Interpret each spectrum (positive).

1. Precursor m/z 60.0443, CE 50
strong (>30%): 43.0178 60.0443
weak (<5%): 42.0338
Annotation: Composition C2H6NO+; not identified further. Likely class: Carboximidic acids and derivatives. (p = 1.00). It comes off at 3.0 min.
Fragment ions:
  42.0338 C2H4N+ (H2O lost)
  43.0178 C2H3O+ (NH3 lost)
  60.0443 C2H6NO+ (precursor)

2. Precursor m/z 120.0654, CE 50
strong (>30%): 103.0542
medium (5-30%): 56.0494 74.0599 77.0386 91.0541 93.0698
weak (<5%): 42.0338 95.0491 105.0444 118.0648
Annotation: Composition C4H10NO3+; not identified further. The spectrum may be mixed. It comes off at 3.0 min.

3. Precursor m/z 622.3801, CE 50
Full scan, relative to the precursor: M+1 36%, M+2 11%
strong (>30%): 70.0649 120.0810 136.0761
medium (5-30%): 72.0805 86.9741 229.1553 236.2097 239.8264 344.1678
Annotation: Small ions: 120.0810 C8H10N+, 72.0805 C4H10N+, 70.0649 C4H8N+. It comes off at 3.0 min.

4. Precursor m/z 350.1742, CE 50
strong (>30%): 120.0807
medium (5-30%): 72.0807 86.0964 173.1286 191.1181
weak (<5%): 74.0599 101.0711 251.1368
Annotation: Small ions: 173.1286 C8H17N2O2+, 120.0807 C8H10N+, 86.0964 C5H12N+, 72.0807 C4H10N+. Ranked ion formulas (unconfirmed): C14H28N3O5S+ (score 0.12, explains 80%). The spectrum may be mixed. It comes off at 3.0 min.

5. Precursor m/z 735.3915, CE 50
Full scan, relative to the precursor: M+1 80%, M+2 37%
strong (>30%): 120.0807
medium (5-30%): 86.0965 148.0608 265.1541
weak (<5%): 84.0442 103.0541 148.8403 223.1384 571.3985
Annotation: Tentative composition C35H55N6O11+. (p = 0.65). It comes off at 3.0 min.
Fragment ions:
  84.0442 C4H6NO+
  86.0965 C5H12N+
  103.0541 C8H7+
  120.0807 C8H10N+
  265.1541 C14H21N2O3+

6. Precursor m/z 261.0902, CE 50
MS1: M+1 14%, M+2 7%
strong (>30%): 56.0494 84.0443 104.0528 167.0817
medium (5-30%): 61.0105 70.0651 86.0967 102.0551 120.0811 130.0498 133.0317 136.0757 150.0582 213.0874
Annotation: Tentatively PyroGlu-Met, CSCCC(NC(=O)C1CCC(=O)N1)C(=O)O or a related isomer (C10H16N2O4S, [M+H]+). Likely class: Carboxylic acids and derivatives. (p = 0.61). It comes off at 3.0 min.
Possible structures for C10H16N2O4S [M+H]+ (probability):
  PyroGlu-Met, CSCCC(NC(=O)C1CCC(=O)N1)C(=O)O: 24%
  none of these: 76%
Fragment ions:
  56.0494 C3H6N+
  61.0105 C2H5S+
  70.0651 C4H8N+
  84.0443 C4H6NO+
  86.0967 C5H12N+
  102.0551 C4H8NO2+
  104.0528 C4H10NS+
  120.0811 C8H10N+
  130.0498 C5H8NO3+
  133.0317 C5H9O2S+
  136.0757 C8H10NO+
  150.0582 C5H12NO2S+
  167.0817 C8H11N2O2+ (C2H6O2S lost)
  213.0874 C9H13N2O4+ (CH4S lost)

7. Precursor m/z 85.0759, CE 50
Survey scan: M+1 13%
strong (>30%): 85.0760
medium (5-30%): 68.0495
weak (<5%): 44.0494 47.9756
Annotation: Likely formula C4H8N2 ([M+H]+, ion C4H9N2+). (p = 0.77). It comes off at 3.0 min.
Fragment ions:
  44.0494 C2H6N+ (C2H3N lost)
  68.0495 C4H6N+ (NH3 lost)
  85.0760 C4H9N2+ (precursor)

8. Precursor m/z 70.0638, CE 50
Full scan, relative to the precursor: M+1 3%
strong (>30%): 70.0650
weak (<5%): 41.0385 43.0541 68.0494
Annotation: Tentative composition C4H8N+. (p = 0.88). It comes off at 3.0 min.
Fragment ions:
  41.0385 C3H5+ (CH3N lost)
  43.0541 C3H7+ (HCN lost)
  70.0650 C4H8N+ (precursor)

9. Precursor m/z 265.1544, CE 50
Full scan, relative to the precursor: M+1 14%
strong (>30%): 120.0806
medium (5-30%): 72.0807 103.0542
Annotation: [M+H]+ of C14H20N2O3; probably Phenylalanylvaline, CC(C)C(NC(=O)C(N)Cc1ccccc1)C(=O)O or a near isomer. Likely class: Carboxylic acids and derivatives. (p = 0.79). It comes off at 3.0 min.
Possible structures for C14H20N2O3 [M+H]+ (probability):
  Phenylalanylvaline, CC(C)C(NC(=O)C(N)Cc1ccccc1)C(=O)O: 79%
  none of these: 21%
Fragment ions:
  72.0807 C4H10N+
  103.0542 C8H7+
  120.0806 C8H10N+

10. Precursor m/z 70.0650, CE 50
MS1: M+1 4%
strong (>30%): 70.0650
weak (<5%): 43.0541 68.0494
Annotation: Composition C4H8N+; not identified further. May be an in-source fragment. (p = 0.99). It comes off at 3.0 min.
Fragment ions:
  43.0541 C3H7+ (HCN lost)
  70.0650 C4H8N+ (precursor)

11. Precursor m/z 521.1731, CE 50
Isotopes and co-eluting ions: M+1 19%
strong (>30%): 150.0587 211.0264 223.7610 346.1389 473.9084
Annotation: Tentative composition C20H33N4O8S2+. A better scan would help confirm this. (p = 0.79). It comes off at 3.0 min.
Possible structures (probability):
  PyroGlu-Met, CSCCC(NC(=O)C1CCC(=O)N1)C(=O)O as [2M+H]+: 23%
  CSCCC(NC(=O)C(CCC(=O)O)NC(=O)C(CCSC)NC(=O)C1CCC(=O)N1)C(=O)O as [M+H]+ (in silico): 3%
  CSCCC(NC(=O)C(CCSC)NC(=O)C(CCC(=O)O)NC(=O)C1CCC(=O)N1)C(=O)O as [M+H]+ (in silico): 3%
  none of these: 71%
Fragment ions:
  150.0587 C5H12NO2S+
  211.0264 C6H11O6S+
  346.1389 C17H20N3O5+

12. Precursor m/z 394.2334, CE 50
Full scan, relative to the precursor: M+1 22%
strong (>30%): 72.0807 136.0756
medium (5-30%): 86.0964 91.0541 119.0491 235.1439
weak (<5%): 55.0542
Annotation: Tentatively Tyr-Val-Leu, CC(C)CC(NC(=O)C(NC(=O)C(N)Cc1ccc(O)cc1)C(C)C)C(=O)O or a related isomer (C20H31N3O5, [M+H]+). (p = 0.52). It comes off at 3.0 min.
Possible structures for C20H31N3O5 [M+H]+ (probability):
  Tyr-Val-Leu, CC(C)CC(NC(=O)C(NC(=O)C(N)Cc1ccc(O)cc1)C(C)C)C(=O)O: 25%
  Tyr-Val-Ile, CCC(C)C(NC(=O)C(NC(=O)C(N)Cc1ccc(O)cc1)C(C)C)C(=O)O: 7%
  none of these: 68%
Fragment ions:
  72.0807 C4H10N+
  86.0964 C5H12N+
  91.0541 C7H7+
  119.0491 C8H7O+
  136.0756 C8H10NO+
  235.1439 C13H19N2O2+

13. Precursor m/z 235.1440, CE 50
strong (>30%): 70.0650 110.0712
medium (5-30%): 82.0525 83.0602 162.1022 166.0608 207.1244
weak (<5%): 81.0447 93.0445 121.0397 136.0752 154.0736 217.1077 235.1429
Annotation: Tentative composition C13H19N2O2+. This ion alone may not settle the call. The spectrum may be mixed. It comes off at 3.0 min.

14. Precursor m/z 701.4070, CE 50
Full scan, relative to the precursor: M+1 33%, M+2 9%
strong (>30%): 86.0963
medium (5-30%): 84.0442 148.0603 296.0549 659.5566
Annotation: Small ions: 148.0603 C5H10NO4+, 86.0963 C5H12N+, 84.0442 C4H6NO+. Ranked ion formulas (unconfirmed): C41H54FN4O5+ (score 0.33, explains 87%). It comes off at 3.0 min.

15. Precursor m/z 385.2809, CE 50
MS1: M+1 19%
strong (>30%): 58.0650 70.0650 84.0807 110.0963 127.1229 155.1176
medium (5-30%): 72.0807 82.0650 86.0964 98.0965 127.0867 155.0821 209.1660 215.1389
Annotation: Tentative composition C19H37N4O4+. (p = 0.53). It comes off at 3.0 min.
Fragment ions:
  58.0650 C3H8N+
  70.0650 C4H8N+
  72.0807 C4H10N+
  82.0650 C5H8N+
  84.0807 C5H10N+
  86.0964 C5H12N+
  98.0965 C6H12N+
  110.0963 C7H12N+
  127.0867 C6H11N2O+
  127.1229 C7H15N2+
  155.0821 C7H11N2O2+
  155.1176 C8H15N2O+
  215.1389 C10H19N2O3+

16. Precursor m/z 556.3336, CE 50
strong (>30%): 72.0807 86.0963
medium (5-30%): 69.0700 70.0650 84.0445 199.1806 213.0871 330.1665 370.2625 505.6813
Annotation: Small ions: 86.0963 C5H12N+, 84.0445 C4H6NO+, 72.0807 C4H10N+, 70.0650 C4H8N+, 69.0700 C5H9+. The spectrum may be mixed. It comes off at 3.0 min.

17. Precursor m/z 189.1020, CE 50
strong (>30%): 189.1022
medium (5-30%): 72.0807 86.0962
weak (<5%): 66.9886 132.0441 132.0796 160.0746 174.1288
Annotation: Composition C11H13N2O+; not identified further. A better scan would help confirm this. It comes off at 3.1 min.

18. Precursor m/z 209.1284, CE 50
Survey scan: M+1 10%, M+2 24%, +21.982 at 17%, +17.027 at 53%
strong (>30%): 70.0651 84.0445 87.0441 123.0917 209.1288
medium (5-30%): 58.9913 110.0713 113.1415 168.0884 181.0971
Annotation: Tentative composition C11H17N2O2+. (p = 0.85). It comes off at 3.1 min.
Fragment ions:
  70.0651 C4H8N+
  84.0445 C4H6NO+
  87.0441 C4H7O2+
  123.0917 C7H11N2+ (C4H6O2 lost)
  168.0884 C8H12N2O2+•
  181.0971 C9H13N2O2+ (C2H4 lost)
  209.1288 C11H17N2O2+ (precursor)

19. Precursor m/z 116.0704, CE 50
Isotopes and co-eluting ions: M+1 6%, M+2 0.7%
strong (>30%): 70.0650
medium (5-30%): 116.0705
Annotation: Composition C5H10NO2+; not identified further. A better scan would help confirm this. (p = 0.98). It comes off at 3.1 min.
Possible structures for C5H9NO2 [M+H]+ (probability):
  Proline, O=C(O)C1CCCN1: 23%
  none of these: 77%
Fragment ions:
  70.0650 C4H8N+ (CH2O2 lost)
  116.0705 C5H10NO2+ (precursor)

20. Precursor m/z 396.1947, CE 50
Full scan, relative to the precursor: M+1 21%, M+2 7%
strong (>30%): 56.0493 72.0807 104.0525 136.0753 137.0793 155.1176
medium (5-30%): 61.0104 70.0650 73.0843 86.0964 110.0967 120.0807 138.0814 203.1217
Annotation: [M+H]+ of C19H29N3O4S; probably Met-Val-Phe, CSCCC(N)C(=O)NC(C(=O)NC(Cc1ccccc1)C(=O)O)C(C)C or a near isomer. (p = 0.71). It comes off at 3.1 min.
Possible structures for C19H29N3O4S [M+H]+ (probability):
  Met-Val-Phe, CSCCC(N)C(=O)NC(C(=O)NC(Cc1ccccc1)C(=O)O)C(C)C: 71%
  none of these: 29%
Fragment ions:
  56.0493 C3H6N+
  61.0104 C2H5S+
  70.0650 C4H8N+
  72.0807 C4H10N+
  86.0964 C5H12N+
  104.0525 C4H10NS+
  110.0967 C7H12N+
  120.0807 C8H10N+
  136.0753 C8H10NO+
  155.1176 C8H15N2O+
  203.1217 C9H19N2OS+

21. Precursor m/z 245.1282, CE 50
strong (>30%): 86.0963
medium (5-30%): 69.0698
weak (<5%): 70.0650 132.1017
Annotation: Tentatively cyclo(L-Phe-D-Pro), O=C1NC(Cc2ccccc2)C(=O)N2CCCC12 or a related isomer (C14H16N2O2, [M+H]+). (p = 0.64) The spectrum may be mixed. It comes off at 3.1 min.
Possible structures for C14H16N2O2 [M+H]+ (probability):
  cyclo(L-Phe-D-Pro), O=C1NC(Cc2ccccc2)C(=O)N2CCCC12: 33%
  none of these: 67%
Fragment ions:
  69.0698 C5H9+
  86.0963 C5H12N+

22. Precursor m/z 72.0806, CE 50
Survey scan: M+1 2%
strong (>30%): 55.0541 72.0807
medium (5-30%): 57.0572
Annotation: Composition C4H10N+; not identified further. (p = 1.00). It comes off at 3.1 min.
Fragment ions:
  55.0541 C4H7+ (NH3 lost)
  72.0807 C4H10N+ (precursor)

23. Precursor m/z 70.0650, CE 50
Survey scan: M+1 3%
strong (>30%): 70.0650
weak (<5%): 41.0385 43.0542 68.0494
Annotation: Composition C4H8N+; not identified further. May be an in-source fragment. (p = 0.99). It comes off at 3.1 min.
Fragment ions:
  41.0385 C3H5+ (CH3N lost)
  43.0542 C3H7+ (HCN lost)
  70.0650 C4H8N+ (precursor)

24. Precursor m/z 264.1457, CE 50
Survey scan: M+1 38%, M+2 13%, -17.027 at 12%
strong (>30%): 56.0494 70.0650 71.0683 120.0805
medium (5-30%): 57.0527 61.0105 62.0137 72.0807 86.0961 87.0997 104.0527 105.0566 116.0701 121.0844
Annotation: Likely formula C11H22N2O3S ([M+H]+, ion C11H23N2O3S+). Likely class: Carboxylic acids and derivatives. The selected precursor is its M+1 isotope peak. (p = 0.93). It comes off at 3.1 min.

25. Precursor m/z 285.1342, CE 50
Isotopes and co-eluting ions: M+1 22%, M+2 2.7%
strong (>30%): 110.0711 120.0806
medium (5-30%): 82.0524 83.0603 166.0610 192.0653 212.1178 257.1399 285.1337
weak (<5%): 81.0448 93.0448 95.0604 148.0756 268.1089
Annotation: [M+H]+ of C15H16N4O2; probably CYCLO(-HIS-PHE), O=C1NC(Cc2cnc[nH]2)C(=O)NC1Cc1ccccc1 or a near isomer. Likely class: Carboxylic acids and derivatives. (p = 0.71). It comes off at 3.1 min.
Possible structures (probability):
  CYCLO(-HIS-PHE), O=C1NC(Cc2cnc[nH]2)C(=O)NC1Cc1ccccc1 as [M+H]+: 71%
  Phe-his, NC(Cc1ccccc1)C(=O)NC(Cc1cnc[nH]1)C(=O)O as [M+H-H2O]+: 9%
  none of these: 20%
Fragment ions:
  81.0448 C4H5N2+
  83.0603 C4H7N2+
  93.0448 C5H5N2+
  95.0604 C5H7N2+
  110.0711 C5H8N3+
  120.0806 C8H10N+
  148.0756 C9H10NO+
  166.0610 C7H8N3O2+
  212.1178 C13H14N3+ (C2H3NO2 lost)
  257.1399 C14H17N4O+ (CO lost)
  285.1337 C15H17N4O2+ (precursor)

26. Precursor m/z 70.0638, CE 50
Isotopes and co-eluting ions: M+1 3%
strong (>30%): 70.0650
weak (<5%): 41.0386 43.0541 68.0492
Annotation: Tentative composition C4H8N+. (p = 0.88). It comes off at 3.1 min.
Fragment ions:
  41.0386 C3H5+ (CH3N lost)
  43.0541 C3H7+ (HCN lost)
  70.0650 C4H8N+ (precursor)

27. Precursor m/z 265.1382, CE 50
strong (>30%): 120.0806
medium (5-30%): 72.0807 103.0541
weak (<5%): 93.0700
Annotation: Tentative composition C11H23N2O3S+. The selected precursor is its M+2 isotope peak. (p = 0.65) The spectrum may be mixed. It comes off at 3.1 min.

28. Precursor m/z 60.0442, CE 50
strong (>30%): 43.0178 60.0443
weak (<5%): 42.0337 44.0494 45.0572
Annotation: Composition C2H6NO+; not identified further. Likely class: Carboximidic acids and derivatives. May be an in-source fragment. (p = 1.00). It comes off at 3.1 min.
Fragment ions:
  42.0337 C2H4N+ (H2O lost)
  43.0178 C2H3O+ (NH3 lost)
  60.0443 C2H6NO+ (precursor)

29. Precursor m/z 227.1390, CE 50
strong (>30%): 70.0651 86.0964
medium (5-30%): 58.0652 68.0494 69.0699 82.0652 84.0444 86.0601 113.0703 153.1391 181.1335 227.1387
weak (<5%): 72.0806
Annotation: Likely formula C11H18N2O3 ([M+H]+, ion C11H19N2O3+). Likely class: Carboxylic acids and derivatives. (p = 0.89) The spectrum may be mixed. It comes off at 3.1 min.
Possible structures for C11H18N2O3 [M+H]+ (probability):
  CCC(C)C1NC(=O)C2C(O)CCN2C1=O: 8%
  CCC(C)C1NC(=O)C2CCC(O)N2C1=O: 5%
  cyclo(2-Hydroxy-Pro-Leu), CC(C)CC1NC(=O)C2(O)CCCN2C1=O: 4%
  Staphyloamide A, CCC(C)C1NC(=O)C2(O)CCCN2C1=O: 4%
  CC(C)CC1NC(=O)C2C(O)CCN2C1=O: 3%
  none of these: 76%
Fragment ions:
  58.0652 C3H8N+
  68.0494 C4H6N+
  69.0699 C5H9+
  70.0651 C4H8N+
  72.0806 C4H10N+
  82.0652 C5H8N+
  84.0444 C4H6NO+
  86.0601 C4H8NO+
  86.0964 C5H12N+
  113.0703 C5H9N2O+
  153.1391 C9H17N2+ (C2H2O3 lost)
  181.1335 C10H17N2O+ (CH2O2 lost)
  227.1387 C11H19N2O3+ (precursor)

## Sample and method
Sample origin: Escherichia coli
MS platform: Thermo Orbitrap Exploris 240
Material: culture supernatant
Strain: clinical isolate
Time: 0 h
Dose: 4x MIC
Dataset: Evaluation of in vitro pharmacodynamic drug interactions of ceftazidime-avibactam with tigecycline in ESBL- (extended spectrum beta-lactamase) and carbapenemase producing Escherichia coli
